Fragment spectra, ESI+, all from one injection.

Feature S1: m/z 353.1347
# strong, above 20% of base peak
219.1146, 289.1108, 307.1257, 317.1071, 321.1074 [C15H17N2O6+ loss of CH4O], 321.1456, 335.1210, 335.1599, 353.1314 [precursor]
# medium, 5-20%
243.1010 [C15H15O3+ loss of CH6N2O4], 275.0997 [C11H17NO7+•], 291.1348 [C15H19N2O4+ loss of CH2O3], 318.0981 [C16H16NO6+ loss of H2O + NH3], 336.1082 [C16H18NO7+ loss of NH3]
Assignment: Best ion formula, uncertain: C16H21N2O7+. Retention time: 3.2 min.

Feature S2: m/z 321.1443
# strong, above 20% of base peak
303.1323, 321.1449 [precursor]
# medium, 5-20%
245.1296 [C14H17N2O2+ loss of C2H4O3], 261.1255, 271.1085 [C15H15N2O3+ loss of CH6O2], 275.1353, 289.0814, 289.1181 [C15H17N2O4+ loss of CH4O], 303.0948
# weak, below 5%
173.0959 [C12H13O+ loss of C4H8N2O4], 257.0881, 275.0984, 277.1546 [C15H21N2O3+ loss of CO2], 304.1176 [C16H18NO5+ loss of NH3]
Assignment: Ion formula C16H21N2O5+; adduct and structure open. Retention time: 3.2 min.

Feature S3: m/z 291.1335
# strong, above 20% of base peak
259.1076 [C14H15N2O3+ loss of CH4O], 291.1339 [precursor]
# medium, 5-20%
75.0444 [C3H7O2+], 231.1158, 245.1321, 273.0869, 273.1227 [C15H17N2O3+ loss of H2O], 274.1077 [C15H16NO4+ loss of NH3]
# weak, below 5%
121.0651 [C8H9O+ loss of C7H10N2O3], 187.0868 [C11H11N2O+ loss of C4H8O3], 188.1077 [C12H14NO+ loss of C3H5NO3], 228.1016 [C14H14NO2+ loss of CH5NO2], 246.1122 [C14H16NO3+ loss of CH3NO], 273.1588
Assignment: Ion formula C15H19N2O4+; adduct and structure open. This scan alone may not settle the call. Retention time: 3.2 min.

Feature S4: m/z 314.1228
# strong, above 20% of base peak
208.0971 [C11H14NO3+ loss of C3H6O4], 236.0903, 240.1598, 250.1063, 251.0910 [C13H15O5+ loss of CH5NO2], 254.1008, 264.0867 [C13H14NO5+ loss of CH6O2], 268.1179 [C13H18NO5+ loss of CH2O2], 278.1035 [C14H16NO5+ loss of 2 H2O], 282.0937, 296.1127 [C14H18NO6+ loss of H2O], 296.1488, 297.1374, 314.1218 [precursor]
Assignment: Ion formula C14H20NO7+; adduct and structure open. This scan alone may not settle the call. Retention time: 3.3 min.

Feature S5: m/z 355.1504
# strong, above 20% of base peak
217.0862 [C13H13O3+ loss of C3H10N2O4], 231.1012 [C14H15O3+ loss of C2H8N2O4], 245.0801, 263.0935, 273.1121, 291.0891, 291.1248, 309.0994, 319.1207, 323.1234 [C15H19N2O6+ loss of CH4O], 337.0976, 337.1366, 338.1236 [C16H20NO7+ loss of NH3], 355.1492 [precursor]
Assignment: Ion formula C16H23N2O7+; adduct and structure open. This ion alone may not settle the call. Retention time: 3.3 min.

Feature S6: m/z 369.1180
# strong, above 20% of base peak
173.0960 [C12H13O+ loss of C5H8O8], 217.0861 [C13H13O3+ loss of C4H8O6], 231.1001, 259.0966 [C15H15O4+ loss of C2H6O5], 287.0921 [C16H15O5+ loss of CH6O4], 305.1042, 323.1180, 333.0967 [C17H17O7+ loss of 2 H2O], 333.1361, 337.0995, 337.1395, 351.1137, 351.1541, 369.1226 [precursor]
Assignment: Best ion formula, uncertain: C17H21O9+. This ion alone may not settle the call. Retention time: 3.3 min.

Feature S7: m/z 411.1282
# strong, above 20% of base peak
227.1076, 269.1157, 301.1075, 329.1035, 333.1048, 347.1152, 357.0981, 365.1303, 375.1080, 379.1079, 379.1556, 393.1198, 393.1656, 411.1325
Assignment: Mass differences fit 2 H2O to 375.1080, 3 H2O to 357.0981. Retention time: 3.3 min.

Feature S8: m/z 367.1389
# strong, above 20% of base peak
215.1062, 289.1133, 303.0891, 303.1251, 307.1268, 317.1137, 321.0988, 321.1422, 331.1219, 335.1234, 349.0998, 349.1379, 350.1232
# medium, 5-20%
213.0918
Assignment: Ion formula C18H23O8+; adduct and structure open. This scan alone may not settle the call. Retention time: 3.3 min.

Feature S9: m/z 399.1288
# strong, above 20% of base peak
215.1069 [C14H15O2+ loss of C4H8O8], 271.0969 [C16H15O4+ loss of C2H8O6], 275.0906, 289.1068 [C16H17O5+ loss of C2H6O5], 307.1198, 317.1027 [C17H17O6+ loss of CH6O4], 335.1146, 345.0956, 353.1287, 363.1097, 364.1033, 381.1216, 382.1096, 399.1298 [precursor]
Assignment: Ion C18H23O10+, likely [M+H]+ of C18H22O10; structure open. Retention time: 3.3 min.

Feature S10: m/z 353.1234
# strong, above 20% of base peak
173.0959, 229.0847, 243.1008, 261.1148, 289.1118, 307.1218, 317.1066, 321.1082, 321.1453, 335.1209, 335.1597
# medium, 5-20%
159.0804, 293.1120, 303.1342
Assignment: Unassigned. Retention time: 3.3 min.

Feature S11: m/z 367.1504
# strong, above 20% of base peak
317.1129 [C16H17N2O5+ loss of CH6O2], 331.1224, 335.1237 [C16H19N2O6+ loss of CH4O], 349.1378, 367.1491 [precursor]
# medium, 5-20%
164.0700 [C9H10NO2+], 201.0910 [C13H13O2+ loss of C4H10N2O5], 215.1056, 285.1131, 303.1262, 321.1002, 321.1384, 349.0967, 350.1240 [C17H20NO7+ loss of NH3]
Assignment: Ion formula C17H23N2O7+; adduct and structure open. This ion alone may not settle the call. Retention time: 3.3 min.

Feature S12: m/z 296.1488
# strong, above 20% of base peak
250.1441 [C14H20NO3+ loss of CH2O2], 296.1499 [precursor]
# medium, 5-20%
149.0965 [C10H13O+ loss of C5H9NO4], 165.0911 [C10H13O2+ loss of C5H9NO3], 192.1017 [C11H14NO2+ loss of C4H8O3], 197.0446 [C9H9O5+ loss of C6H13N], 208.1333 [C12H18NO2+ loss of C3H4O3], 250.1079 [C13H16NO4+ loss of C2H6O], 278.1032, 278.1396 [C15H20NO4+ loss of H2O]
# weak, below 5%
139.0393 [C7H7O3+ loss of C8H15NO2], 160.0760 [C10H10NO+ loss of C5H12O4], 238.1074 [C12H16NO4+ loss of C3H6O], 264.0853
Assignment: Ion C15H22NO5+, likely [M+H]+ of C15H21NO5; structure open. Retention time: 3.3 min.

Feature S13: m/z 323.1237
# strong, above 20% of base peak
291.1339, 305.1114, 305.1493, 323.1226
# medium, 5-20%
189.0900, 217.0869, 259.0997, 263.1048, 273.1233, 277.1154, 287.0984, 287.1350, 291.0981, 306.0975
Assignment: Best ion formula, uncertain: C15H19N2O6+. Retention time: 3.3 min.

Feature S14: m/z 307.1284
# strong, above 20% of base peak
289.1166, 307.1284 [precursor]
# medium, 5-20%
215.1061 [C14H15O2+ loss of CH4N2O3], 247.1112, 257.0929 [C14H13N2O3+ loss of CH6O2], 257.1288, 261.1218, 275.1027 [C14H15N2O4+ loss of CH4O], 275.1394, 289.1533, 290.1039 [C15H16NO5+ loss of NH3]
# weak, below 5%
88.0759 [C4H10NO+], 173.0964 [C12H13O+ loss of C3H6N2O4], 201.0914 [C13H13O2+ loss of C2H6N2O3]
Assignment: Best ion formula, uncertain: C15H19N2O5+. Retention time: 3.4 min.

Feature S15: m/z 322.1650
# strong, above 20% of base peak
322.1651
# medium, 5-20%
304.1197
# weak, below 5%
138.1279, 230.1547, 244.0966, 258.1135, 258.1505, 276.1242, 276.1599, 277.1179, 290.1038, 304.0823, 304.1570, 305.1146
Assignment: Ion C17H24NO5+, likely [M+H]+ of C17H23NO5; structure open. Retention time: 3.4 min.

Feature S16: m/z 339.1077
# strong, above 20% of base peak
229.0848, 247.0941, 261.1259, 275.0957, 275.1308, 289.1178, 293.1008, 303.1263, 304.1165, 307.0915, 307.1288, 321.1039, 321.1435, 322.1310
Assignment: Unknown. Retention time: 3.4 min.

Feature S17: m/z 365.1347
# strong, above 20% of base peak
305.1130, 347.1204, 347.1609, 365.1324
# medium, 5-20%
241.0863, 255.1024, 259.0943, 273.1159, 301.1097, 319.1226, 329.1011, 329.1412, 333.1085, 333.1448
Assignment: Mass differences fit CH4O to 333.1085, C2H4O2 to 305.1130. Retention time: 3.4 min.

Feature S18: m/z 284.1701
# strong, above 20% of base peak
117.0548 [C5H9O3+ loss of C6H17NO4], 267.1441 [C11H23O7+ loss of NH3]
# medium, 5-20%
89.0599 [C4H9O2+ loss of C7H17NO5], 133.0861 [C6H13O3+ loss of C5H13NO4], 161.0813
# weak, below 5%
266.1033
Assignment: [M+NH4]+ of C11H22O7; best candidate, uncertain: COC(=O)COCCOCCOCCOCCO. Likely class: Carboxylic acids and derivatives. Retention time: 3.4 min.
Possible structures for C11H22O7 [M+NH4]+ (probability): COC(=O)COCCOCCOCCOCCO 69%; not listed 31%

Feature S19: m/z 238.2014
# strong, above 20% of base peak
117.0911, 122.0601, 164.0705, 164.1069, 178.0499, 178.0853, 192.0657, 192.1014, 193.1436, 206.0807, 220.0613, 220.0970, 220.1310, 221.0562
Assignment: Best ion formula, uncertain: C11H28NO4+. This scan alone may not settle the call. Retention time: 3.4 min.

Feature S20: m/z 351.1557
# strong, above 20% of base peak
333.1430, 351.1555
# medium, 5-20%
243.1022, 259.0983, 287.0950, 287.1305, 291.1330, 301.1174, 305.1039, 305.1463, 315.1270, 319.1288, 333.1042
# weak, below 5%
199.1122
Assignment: Best ion formula, uncertain: C17H23N2O6+. Retention time: 3.4 min.

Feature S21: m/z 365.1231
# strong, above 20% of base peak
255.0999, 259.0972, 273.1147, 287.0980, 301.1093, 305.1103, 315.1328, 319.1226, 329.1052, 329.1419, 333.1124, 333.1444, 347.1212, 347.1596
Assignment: No confident match or formula. Retention time: 3.4 min.

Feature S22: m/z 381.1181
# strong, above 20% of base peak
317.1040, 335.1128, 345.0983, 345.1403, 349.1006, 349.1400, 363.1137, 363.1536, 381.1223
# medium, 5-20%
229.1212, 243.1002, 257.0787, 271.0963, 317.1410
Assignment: Mass differences fit 2 H2O to 345.0983, CH2O2 to 335.1128. Retention time: 3.5 min.

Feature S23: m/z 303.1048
# strong, above 20% of base peak
303.1045 [precursor]
# medium, 5-20%
245.0999 [C9H18NaO6+ loss of C2H2O2]
# weak, below 5%
83.0494 [C5H7O+], 95.0492 [C6H7O+], 109.0648 [C7H9O+ loss of C4H11NaO7], 121.0652 [C8H9O+ loss of C3H11NaO7], 127.0394 [C6H7O3+ loss of C5H13NaO5], 137.0599 [C8H9O2+ loss of C3H11NaO6], 147.0801 [C10H11O+ loss of CH9NaO7], 193.0863, 205.1228, 239.0920, 285.0884, 285.1211
Assignment: Ion C11H20NaO8+, likely [M+Na]+ of C11H20O8; structure open. This scan alone may not settle the call. Retention time: 3.5 min.

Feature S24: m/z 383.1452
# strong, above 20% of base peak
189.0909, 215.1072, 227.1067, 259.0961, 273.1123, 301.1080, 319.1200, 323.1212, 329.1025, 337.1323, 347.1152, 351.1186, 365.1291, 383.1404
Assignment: Mass differences fit CH4O to 351.1186. Retention time: 3.5 min.

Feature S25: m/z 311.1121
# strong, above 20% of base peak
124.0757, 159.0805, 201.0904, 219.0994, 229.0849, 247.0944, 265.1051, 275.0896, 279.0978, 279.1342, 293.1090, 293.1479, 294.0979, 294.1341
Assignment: Small ions: 124.0757 C7H10NO+. Retention time: 3.5 min.

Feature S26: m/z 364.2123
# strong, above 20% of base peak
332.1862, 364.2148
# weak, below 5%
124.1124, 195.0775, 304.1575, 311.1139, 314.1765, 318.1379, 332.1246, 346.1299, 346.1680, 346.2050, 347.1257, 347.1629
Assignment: Mass differences fit CH4O to 332.1862. Small ions: 124.1124 C8H14N+. Formula candidates: C20H30NO5+ (29% of fragment height). Retention time: 3.5 min.

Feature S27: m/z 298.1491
# strong, above 20% of base peak
117.0548 [C5H9O3+ loss of C6H15NO5]
# medium, 5-20%
103.0391 [C4H7O3+ loss of C7H17NO5], 103.0755 [C5H11O2+ loss of C6H13NO6], 161.0812 [C7H13O4+ loss of C4H11NO4], 223.1181 [C9H19O6+ loss of C2H5NO2], 235.1182 [C10H19O6+ loss of CH5NO2], 280.1187, 281.1235 [C11H21O8+ loss of NH3]
# weak, below 5%
280.0824, 280.1888
Assignment: [M+NH4]+ of C11H20O8; best candidate, uncertain: COC(=O)COCCOCCOCCOCC(=O)O. Likely class: Carboxylic acids and derivatives. Retention time: 3.5 min.
Possible structures for C11H20O8 [M+NH4]+ (probability): COC(=O)COCCOCCOCCOCC(=O)O 56%; not listed 44%

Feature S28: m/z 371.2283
# strong, above 20% of base peak
89.0599 [C4H9O2+], 133.0861 [C6H13O3+]
# medium, 5-20%
177.1125 [C8H17O4+ loss of C8H18O5], 335.1145, 371.2296 [precursor]
# weak, below 5%
261.1122, 271.0971, 275.0924, 289.1078, 307.1186, 317.1035, 339.1219, 353.1284, 354.1196
Assignment: [M+H]+ of C16H34O9; best candidate, uncertain: Octaethylene glycol, OCCOCCOCCOCCOCCOCCOCCOCCO. Retention time: 3.6 min.
Possible structures for C16H34O9 [M+H]+ (probability): Octaethylene glycol, OCCOCCOCCOCCOCCOCCOCCOCCO 64%; not listed 36%

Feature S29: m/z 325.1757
# strong, above 20% of base peak
307.1270, 325.1765 [precursor]
# medium, 5-20%
124.0757 [C7H10NO+], 179.1183 [C10H15N2O+ loss of C6H10O4], 251.1397 [C13H19N2O3+ loss of C3H6O2], 261.1143, 263.1754 [C15H23N2O2+ loss of CH2O3], 265.1181 [C13H17N2O4+ loss of C3H8O], 266.1631 [C14H22N2O3+•], 279.1298, 293.1131, 307.1639, 308.1129, 310.1524 [C15H22N2O5+•]
Assignment: Best ion formula, uncertain: C16H25N2O5+. Retention time: 3.6 min.

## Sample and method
Source given for the study: environmental samples
Acquired on: Q-Exactive
Preparation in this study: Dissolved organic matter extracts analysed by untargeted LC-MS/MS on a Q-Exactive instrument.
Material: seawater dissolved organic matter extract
Method: Q-Exactive LC-MS/MS
Study: DOM Scripps Pier - 02162016
